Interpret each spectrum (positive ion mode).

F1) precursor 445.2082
strong (>30%): 265.1452 [C15H21O4+]
medium (5-30%): 111.0449 [C6H7O2+] 126.0111 147.0812 [C10H11O+] 159.0813 [C11H11O+] 159.1182 [C12H15+] 175.0761 [C11H11O2+] 193.0897 247.1348 266.1485
weak (<5%): 119.0862 [C9H11+] 121.1042 126.0548 128.0619 133.0665 149.0991 161.0977 187.1142 199.1135 211.1121 [C15H15O+] 217.1232 [C14H17O2+] 443.1971
Assignment: [M+H]+ of C21H32O10; a weak lead is dihydrophaseic acid 4-O-glucoside, CC(C=CC1(O)C2(C)COC1(C)CC(OC1OC(CO)C(O)C(O)C1O)C2)=CC(=O)O or something close to it. Likely class: Prenol lipids. tR 2.8 min.
Possible structures for C21H32O10 [M+H]+ (probability): dihydrophaseic acid 4-O-glucoside, CC(C=CC1(O)C2(C)COC1(C)CC(OC1OC(CO)C(O)C(O)C1O)C2)=CC(=O)O (68%); CC1C2(OC3OC(CO)C(O)C(O)C3O)CC34CC(=O)OC3(CC(O)C4C)C1(C)CO2 (9%); not listed (23%)

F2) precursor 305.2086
strong (>30%): 251.1759 [C14H23N2O2+ loss of 3 H2O]
medium (5-30%): 86.0957 [C5H12N+] 95.0493 [C6H7O+] 126.0129 142.1236 [C8H16NO+] 159.1496 [C8H19N2O+] 178.1235 [C11H16NO+] 252.1809 287.1972 [C14H27N2O4+ loss of H2O] 305.2073 [C14H29N2O5+ (precursor)]
weak (<5%): 84.0815 [C5H10N+] 86.0596 98.0955 110.0606 128.0094 128.1075 269.1847 288.0450 288.1987
Assignment: Ion formula probably C14H29N2O5+. tR 2.5 min.

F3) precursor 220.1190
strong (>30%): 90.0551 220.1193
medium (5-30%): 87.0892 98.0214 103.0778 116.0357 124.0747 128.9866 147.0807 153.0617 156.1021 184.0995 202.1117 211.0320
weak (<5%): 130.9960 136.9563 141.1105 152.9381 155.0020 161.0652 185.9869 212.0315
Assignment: Tentatively pantothenic acid, CC(C)(CO)C(O)C(=O)NCCC(=O)O (C9H17NO5, [M+H]+). tR 2.4 min.

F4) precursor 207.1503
strong (>30%): 190.1242 [C12H16NO+ loss of NH3] 207.1502 [C12H19N2O+ (precursor)]
medium (5-30%): 91.0543 [C7H7+] 148.1115 178.0496 191.1273
weak (<5%): 92.0574 121.0851 136.0728 148.0751 189.0742
Assignment: Ion C12H19N2O+, likely [M+H]+ of C12H18N2O; structure open. This scan alone may not settle the call. tR 2.6 min.

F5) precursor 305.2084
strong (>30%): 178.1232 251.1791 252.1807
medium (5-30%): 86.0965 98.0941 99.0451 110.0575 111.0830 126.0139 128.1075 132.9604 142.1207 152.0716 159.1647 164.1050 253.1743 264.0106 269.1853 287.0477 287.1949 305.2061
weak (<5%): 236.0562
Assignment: Low-mass fragments fit 128.1075 C7H14NO+, 86.0965 C5H12N+. Possible markers: 86.0965 (leucine or isoleucine immonium). Formula: undetermined. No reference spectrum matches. tR 2.4 min.

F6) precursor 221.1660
strong (>30%): 86.0966 [C5H12N+] 221.1665 [C13H21N2O+ (precursor)]
medium (5-30%): 91.0541 [C7H7+] 92.0569 204.1380 [C13H18NO+ loss of NH3]
weak (<5%): 77.0406 87.1011 107.0881 130.0607 139.0712 146.1005 148.0764 [C9H10NO+ loss of C4H11N] 161.1000 162.0900 163.0828 164.1095 167.1084 168.0783 185.0872 185.1102 203.1572 210.1059
Assignment: Ion C13H21N2O+, likely [M+H]+ of C13H20N2O; structure open. Likely class: Benzene and substituted derivatives. tR 2.7 min.
Possible structures for C13H20N2O [M+H]+ (probability): N-(5-aminopentyl)-2-phenylacetamide, NCCCCCNC(=O)Cc1ccccc1 (in silico) (11%); prilocaine, CCCNC(C)C(=O)Nc1ccccc1C (6%); not listed (83%)

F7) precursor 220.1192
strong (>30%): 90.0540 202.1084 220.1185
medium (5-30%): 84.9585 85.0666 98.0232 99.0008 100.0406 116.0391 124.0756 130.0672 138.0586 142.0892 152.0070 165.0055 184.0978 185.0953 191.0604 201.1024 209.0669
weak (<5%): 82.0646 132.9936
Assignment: Tentatively pantothenic acid, CC(C)(CO)C(O)C(=O)NCCC(=O)O (C9H17NO5, [M+H]+). tR 2.5 min.

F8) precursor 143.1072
strong (>30%): 107.0850 [C8H11+ loss of 2 H2O] 125.0960 [C8H13O+ loss of H2O] 143.1082 [C8H15O2+ (precursor)]
medium (5-30%): 83.0479 83.0864 [C6H11+ loss of C2H4O2] 84.9596 85.0657 [C5H9O+ loss of C3H6O] 97.1022 [C7H13+ loss of CH2O2] 126.0971
weak (<5%): 86.0679 86.0956 92.0944 96.0427 98.0708 98.1016 100.1105 108.0868 113.9690 120.0250 121.9674 124.8761 135.0175
Assignment: Composition C8H15O2+; not identified further. This scan alone may not settle the call. tR 2.6 min.

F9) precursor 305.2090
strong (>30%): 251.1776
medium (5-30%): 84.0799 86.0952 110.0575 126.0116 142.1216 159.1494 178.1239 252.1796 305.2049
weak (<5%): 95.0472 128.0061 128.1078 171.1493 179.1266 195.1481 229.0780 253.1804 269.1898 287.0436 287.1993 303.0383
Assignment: Mass differences fit 3 H2O to 251.1776, C6H10O4 to 159.1494. Formula: undetermined. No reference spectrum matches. tR 2.5 min.

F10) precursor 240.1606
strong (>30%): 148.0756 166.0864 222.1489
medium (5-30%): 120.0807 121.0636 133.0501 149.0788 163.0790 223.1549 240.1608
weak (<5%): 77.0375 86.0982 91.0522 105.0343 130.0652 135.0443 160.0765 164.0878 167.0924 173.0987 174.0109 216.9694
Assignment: Composition C13H22NO3+; not identified further. This scan alone may not settle the call. tR 2.5 min.

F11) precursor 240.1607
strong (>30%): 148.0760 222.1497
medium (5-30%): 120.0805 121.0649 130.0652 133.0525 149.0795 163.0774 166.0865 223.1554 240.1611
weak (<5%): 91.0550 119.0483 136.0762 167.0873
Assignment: [M+H]+ of C13H21NO3: Salbutamol, CC(C)(C)NCC(O)c1ccc(O)c(CO)c1. Some main peaks are unassigned, so the spectrum may be mixed. tR 2.5 min.

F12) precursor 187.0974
strong (>30%): 95.0850 [C7H11+ loss of C2H4O4] 123.0810 [C8H11O+ loss of CH2O2 + H2O]
medium (5-30%): 79.0540 [C6H7+] 81.0690 84.9606 105.0714 141.0944 142.0208 147.9762 149.0414 151.0744 160.0849 169.0857 [C9H13O3+ loss of H2O] 187.0985 [C9H15O4+ (precursor)]
weak (<5%): 94.0632 104.0320 109.0672 124.0852 127.0769 144.9600 157.0032 163.1143
Assignment: Ion C9H15O4+, likely [M+H]+ of C9H14O4; structure open. This scan alone may not settle the call. tR 2.8 min.

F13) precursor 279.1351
strong (>30%): 116.0708 [C5H10NO2+] 136.0761 [C8H10NO+] 260.1496 279.1367 [C14H19N2O4+ (precursor)]
medium (5-30%): 86.0971 [C5H12N+] 91.0552 [C7H7+] 119.0498 [C8H7O+] 121.0629 137.0799 214.1421 232.1560 242.1410 251.0824 261.1468
weak (<5%): 88.0405 107.0484 117.0752 128.1061 138.0583 145.0763 147.0438 [C9H7O2+] 263.1111
Assignment: [M+H]+ of C14H18N2O4; probably tyrosyl-proline, NC(Cc1ccc(O)cc1)C(=O)N1CCCC1C(=O)O or a near isomer. tR 2.5 min.
Possible structures for C14H18N2O4 [M+H]+ (probability): tyrosyl-proline, NC(Cc1ccc(O)cc1)C(=O)N1CCCC1C(=O)O (45%); not listed (55%)

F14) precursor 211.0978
strong (>30%): 105.0337 [C7H5O+ benzoyl] 149.0601 [C9H9O2+ (*CCOC(=O)c1ccccc1)]
medium (5-30%): 80.9927 106.0384 109.0754 109.0986 111.9983 115.9531 125.0312 126.0169 126.9643 126.9963 135.0053 149.0234 [C8H5O3+ loss of C3H10O] 150.0626 156.9854 161.0943 168.9269 192.1384 211.1003
weak (<5%): 77.0392 [C6H5+ phenyl] 91.0537 [C7H7+]
Assignment: Likely 2-(2-Hydroxyethoxy)ethyl benzoate, O=C(OCCOCCO)c1ccccc1 (C11H14O4, [M+H]+). Likely class: Benzene and substituted derivatives. This scan alone may not settle the call. tR 2.5 min.
Possible structures for C11H14O4 [M+H]+ (probability): 2-(2-Hydroxyethoxy)ethyl benzoate, O=C(OCCOCCO)c1ccccc1 (76%); not listed (24%)

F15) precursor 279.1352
strong (>30%): 116.0708 [C5H10NO2+] 136.0762 [C8H10NO+] 279.1359 [C14H19N2O4+ (precursor)]
medium (5-30%): 86.0963 [C5H12N+] 91.0538 [C7H7+] 119.0484 126.0133 137.0792 147.0405 [C4H7N2O4+] 201.1224 214.1436 242.1391 260.1490
weak (<5%): 107.0498 114.0559 117.0748 120.0800 121.0665 139.0802 145.0762 [C9H9N2+] 181.0465 208.9915
Assignment: [M+H]+ of C14H18N2O4; probably tyrosyl-proline, NC(Cc1ccc(O)cc1)C(=O)N1CCCC1C(=O)O or a near isomer. Likely class: Carboxylic acids and derivatives. tR 2.6 min.
Possible structures for C14H18N2O4 [M+H]+ (probability): tyrosyl-proline, NC(Cc1ccc(O)cc1)C(=O)N1CCCC1C(=O)O (75%); not listed (25%)

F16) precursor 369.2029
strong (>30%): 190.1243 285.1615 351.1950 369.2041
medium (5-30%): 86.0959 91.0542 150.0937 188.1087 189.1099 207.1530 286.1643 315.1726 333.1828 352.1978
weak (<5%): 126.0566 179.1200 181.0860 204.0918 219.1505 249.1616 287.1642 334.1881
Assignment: Mass differences fit 2 H2O to 333.1828. Low-mass fragments fit 91.0542 C7H7+. Formula: undetermined. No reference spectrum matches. tR 2.6 min.

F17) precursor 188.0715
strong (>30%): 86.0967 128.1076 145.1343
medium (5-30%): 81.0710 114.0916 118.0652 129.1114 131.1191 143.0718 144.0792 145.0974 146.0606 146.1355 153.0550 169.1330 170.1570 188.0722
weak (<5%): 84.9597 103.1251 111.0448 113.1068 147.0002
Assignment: Ion formula probably C11H10NO2+. This scan alone may not settle the call. Some main peaks are unassigned, so the spectrum may be mixed. tR 2.6 min.

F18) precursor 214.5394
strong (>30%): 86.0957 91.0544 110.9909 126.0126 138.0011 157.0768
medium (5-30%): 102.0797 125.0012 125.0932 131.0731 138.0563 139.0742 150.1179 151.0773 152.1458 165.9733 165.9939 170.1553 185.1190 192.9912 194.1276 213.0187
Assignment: Formula: undetermined. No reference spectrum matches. tR 2.6 min.

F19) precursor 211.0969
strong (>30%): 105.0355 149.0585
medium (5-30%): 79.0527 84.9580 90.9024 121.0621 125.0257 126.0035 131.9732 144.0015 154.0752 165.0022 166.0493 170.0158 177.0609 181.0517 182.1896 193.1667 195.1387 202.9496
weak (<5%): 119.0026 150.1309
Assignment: Composition C11H15O4+; not identified further. This scan alone may not settle the call. tR 2.4 min.

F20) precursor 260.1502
strong (>30%): 116.0708 [C5H10NO2+] 120.0806 [C8H10N+] 146.0459 [C5H8NO4+]
medium (5-30%): 86.0600 [C4H8NO+] 98.0623 100.0397 [C4H6NO2+] 103.0559 118.0513 157.0761 180.1446 214.1431 215.1533 241.1919 260.1532 [C12H22NO5+ (precursor)]
weak (<5%): 84.0820 109.0627 114.0385 116.0346 130.0665 [C9H8N+] 147.0443 [C9H7O2+] 156.0818 170.1004
Assignment: Ion C12H22NO5+, likely [M+H]+ of C12H21NO5; structure open. Likely class: Carboxylic acids and derivatives. tR 2.8 min.

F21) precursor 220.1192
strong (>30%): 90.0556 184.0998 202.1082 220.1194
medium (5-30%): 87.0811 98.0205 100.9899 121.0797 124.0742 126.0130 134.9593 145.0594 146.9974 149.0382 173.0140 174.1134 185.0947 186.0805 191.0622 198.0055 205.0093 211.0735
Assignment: Tentatively pantothenic acid, CC(C)(CO)C(O)C(=O)NCCC(=O)O (C9H17NO5, [M+H]+). tR 2.4 min.

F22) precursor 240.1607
strong (>30%): 148.0761 166.0870 [C9H12NO2+ loss of C4H10O] 222.1487 [C13H20NO2+ loss of H2O]
medium (5-30%): 121.0657 [C8H9O+] 130.0660 [C9H8N+] 133.0532 149.0800 163.0769 223.1537 240.1592 [C13H22NO3+ (precursor)]
weak (<5%): 91.0581 93.0697 103.0527 105.0317 120.0821 131.0484 144.9635 150.0817 167.0856 172.0288 224.1712
Assignment: [M+H]+ of C13H21NO3: Salbutamol, CC(C)(C)NCC(O)c1ccc(O)c(CO)c1. Likely class: Benzene and substituted derivatives. tR 2.5 min.
Possible structures for C13H21NO3 [M+H]+ (probability): Salbutamol, CC(C)(C)NCC(O)c1ccc(O)c(CO)c1 (90%); not listed (10%)

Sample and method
Organism or sample type: Homo sapiens
Instrument: maXis
Preparation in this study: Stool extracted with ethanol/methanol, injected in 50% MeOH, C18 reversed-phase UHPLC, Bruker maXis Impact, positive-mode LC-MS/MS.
Run details: clinical group: rotavirus vaccine responder; material: stool; recent antibiotic use: <1 week; extract: ethanol extraction
Dataset: CMI - UVA Fecal Metabolomics 10.11.2018
Keywords: CMI, GNPS, Fecal, Metabolomics
